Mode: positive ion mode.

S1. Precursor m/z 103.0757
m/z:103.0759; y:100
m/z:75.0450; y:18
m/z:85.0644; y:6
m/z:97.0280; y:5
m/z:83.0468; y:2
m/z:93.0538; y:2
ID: Ion C5H11O2+, likely [M+H]+ of C5H10O2; structure open. This scan alone may not settle the call. Retention 2.4 min.
Ranked candidates for C5H10O2 [M+H]+: Methyl butyrate, CCCC(=O)OC, p=0.30 | Ethyl propionate, CCOC(=O)CC, p=0.17 | 3-ethoxyprop-1-en-2-ol, C=C(O)COCC, p=0.05 | 2-methoxybut-3-en-2-ol, C=CC(C)(O)OC, p=0.03 | something else, p=0.45
Peak assignments: 75.0450: C3H7O2+ (loss of C2H4) | 85.0644: C5H9O+ (loss of H2O) | 103.0759: C5H11O2+ (precursor)

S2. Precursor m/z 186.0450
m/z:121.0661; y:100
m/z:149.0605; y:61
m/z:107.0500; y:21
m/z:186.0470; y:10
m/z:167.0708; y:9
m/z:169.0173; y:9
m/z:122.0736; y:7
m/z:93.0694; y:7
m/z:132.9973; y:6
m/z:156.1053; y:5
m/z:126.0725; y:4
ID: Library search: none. Formula: undetermined. Fragments with one fitting formula: 121.0661 C8H9O+, 107.0500 C7H7O+. Retention 2.4 min.

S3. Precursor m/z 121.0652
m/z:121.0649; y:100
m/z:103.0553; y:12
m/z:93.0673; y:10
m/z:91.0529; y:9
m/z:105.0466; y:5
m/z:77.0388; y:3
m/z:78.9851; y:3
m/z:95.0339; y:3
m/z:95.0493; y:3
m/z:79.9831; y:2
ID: Ion formula C8H9O+; adduct and structure open. This scan alone may not settle the call. Retention 2.4 min.

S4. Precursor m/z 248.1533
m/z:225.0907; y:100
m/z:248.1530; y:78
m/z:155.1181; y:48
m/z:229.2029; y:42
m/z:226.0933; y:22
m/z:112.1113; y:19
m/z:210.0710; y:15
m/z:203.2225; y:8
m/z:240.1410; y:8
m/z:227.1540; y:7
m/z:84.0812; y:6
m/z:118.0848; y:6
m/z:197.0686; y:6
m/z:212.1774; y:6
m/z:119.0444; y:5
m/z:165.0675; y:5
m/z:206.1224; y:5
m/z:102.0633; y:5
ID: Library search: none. Formula: undetermined. Fragments with one fitting formula: 112.1113 C7H14N+, 84.0812 C5H10N+. Retention 2.4 min.

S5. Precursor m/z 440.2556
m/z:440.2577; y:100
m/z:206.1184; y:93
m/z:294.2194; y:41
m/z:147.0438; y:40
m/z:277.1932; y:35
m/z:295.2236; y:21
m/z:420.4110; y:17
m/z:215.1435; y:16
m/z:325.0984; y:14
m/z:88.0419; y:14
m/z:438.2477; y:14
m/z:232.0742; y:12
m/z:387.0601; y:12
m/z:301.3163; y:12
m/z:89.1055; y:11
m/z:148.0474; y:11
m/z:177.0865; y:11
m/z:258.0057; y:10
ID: Ion C25H34N3O4+, likely [M+H]+ of C25H33N3O4; structure open. Retention 2.5 min.
Ranked candidates for C25H33N3O4 [M+H]+: O=C(C=Cc1ccc(O)cc1)NCCCCNCCCNC(=O)CCc1ccc(O)cc1 (in silico), p=0.15 | O=C(C=Cc1ccc(O)cc1)NCCCNCCCCNC(=O)CCc1ccc(O)cc1 (in silico), p=0.04 | something else, p=0.81
Peak assignments: 147.0438: C9H7O2+ | 177.0865: C6H13N2O4+ | 206.1184: C12H16NO2+ | 215.1435: C15H19O+ | 232.0742: C16H10NO+ | 440.2577: C25H34N3O4+ (precursor)

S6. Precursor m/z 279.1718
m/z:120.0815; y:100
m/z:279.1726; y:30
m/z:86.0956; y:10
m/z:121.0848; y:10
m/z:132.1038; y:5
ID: Ion C15H23N2O3+, likely [M+H]+ of C15H22N2O3; structure open. Likely class: Carboxylic acids and derivatives. This scan alone may not settle the call. Retention 2.5 min.
Ranked candidates for C15H22N2O3 [M+H]+: H-Phe-Leu-OH, CC(C)CC(NC(=O)C(N)Cc1ccccc1)C(=O)O, p=0.13 | Phenylalanylisoleucine, CCC(C)C(NC(=O)C(N)Cc1ccccc1)C(=O)O, p=0.03 | something else, p=0.84
Peak assignments: 86.0956: C5H12N+ | 120.0815: C8H10N+ | 279.1726: C15H23N2O3+ (precursor)

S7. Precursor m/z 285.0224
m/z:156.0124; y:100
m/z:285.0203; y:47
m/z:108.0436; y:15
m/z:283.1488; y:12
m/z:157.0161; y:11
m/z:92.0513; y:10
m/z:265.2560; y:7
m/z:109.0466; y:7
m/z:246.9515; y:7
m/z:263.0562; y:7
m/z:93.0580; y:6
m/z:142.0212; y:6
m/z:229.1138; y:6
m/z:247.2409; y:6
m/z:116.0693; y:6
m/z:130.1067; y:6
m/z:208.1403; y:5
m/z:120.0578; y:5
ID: [M+H]+ of C10H9ClN4O2S; best candidate, uncertain: Sulfaclozine, Nc1ccc(S(=O)(=O)Nc2cncc(Cl)n2)cc1. Likely class: Benzene and substituted derivatives. Retention 2.5 min.
Ranked candidates for C10H9ClN4O2S [M+H]+: Sulfaclozine, Nc1ccc(S(=O)(=O)Nc2cncc(Cl)n2)cc1, p=0.58 | Sulfachloropyridazine, Nc1ccc(S(=O)(=O)Nc2ccc(Cl)nn2)cc1, p=0.25 | sulfachlorpyrazine, Nc1ccc(S(=O)(=O)Nc2cnc(Cl)cn2)cc1, p=0.03 | something else, p=0.14
Peak assignments: 108.0436: C6H6NO+ | 156.0124: C6H6NO2S+ | 285.0203: C10H10ClN4O2S+ (precursor)

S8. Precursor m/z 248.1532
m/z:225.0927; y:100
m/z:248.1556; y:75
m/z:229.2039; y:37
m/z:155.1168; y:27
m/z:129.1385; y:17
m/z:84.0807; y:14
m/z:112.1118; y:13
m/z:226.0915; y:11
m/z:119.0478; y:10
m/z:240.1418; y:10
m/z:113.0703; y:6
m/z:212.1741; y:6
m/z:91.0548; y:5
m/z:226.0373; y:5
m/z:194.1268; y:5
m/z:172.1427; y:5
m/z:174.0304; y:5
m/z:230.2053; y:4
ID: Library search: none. Formula: undetermined. Fragments with one fitting formula: 129.1385 C7H17N2+, 112.1118 C7H14N+, 84.0807 C5H10N+. Retention 2.3 min.

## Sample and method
Organism: Homo sapiens
Mass spectrometer: impact
This injection: material: feces; method: C18 reverse phase, ESI positive, Maxis Impact HD; clinical group: healthy; extract: ethanol-water (9:1); time: day 24
Data set: Malawi Legume Study
Tags: Stool, metabolomics
MassIVE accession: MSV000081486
